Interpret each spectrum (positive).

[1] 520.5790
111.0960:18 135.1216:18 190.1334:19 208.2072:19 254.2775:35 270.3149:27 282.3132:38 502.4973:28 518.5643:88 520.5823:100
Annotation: Ion formula probably C36H74N+. Elutes at 12.0 min.

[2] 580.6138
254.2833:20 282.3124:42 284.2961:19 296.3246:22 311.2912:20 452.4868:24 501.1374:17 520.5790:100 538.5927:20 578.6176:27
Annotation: Unknown. Elutes at 12.3 min.

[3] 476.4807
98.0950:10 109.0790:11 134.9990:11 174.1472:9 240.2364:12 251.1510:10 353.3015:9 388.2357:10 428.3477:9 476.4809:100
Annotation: Ion formula probably C30H63NNaO+. This ion alone may not settle the call. Elutes at 12.6 min.

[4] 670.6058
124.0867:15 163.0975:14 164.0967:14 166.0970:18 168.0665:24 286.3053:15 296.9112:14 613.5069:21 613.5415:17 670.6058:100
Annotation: Ion formula C42H81NNaO3+; adduct and structure open. This ion alone may not settle the call. Elutes at 13.1 min.

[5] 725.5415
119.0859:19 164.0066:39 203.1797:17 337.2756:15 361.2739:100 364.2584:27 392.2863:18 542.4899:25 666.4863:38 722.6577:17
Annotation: Fragments with one fitting formula: 119.0859 C9H11+. Elutes at 10.6 min.

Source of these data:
Species: Homo sapiens
Instrument: maXis
Treatment: culture in medium at set pH
Clinical group: cystic fibrosis
Material: cystic fibrosis sputum
Dose: pH 8.5
Project: WinCF pH Experiment Dec 2015
Tags: Cystic Fibrosis
Repository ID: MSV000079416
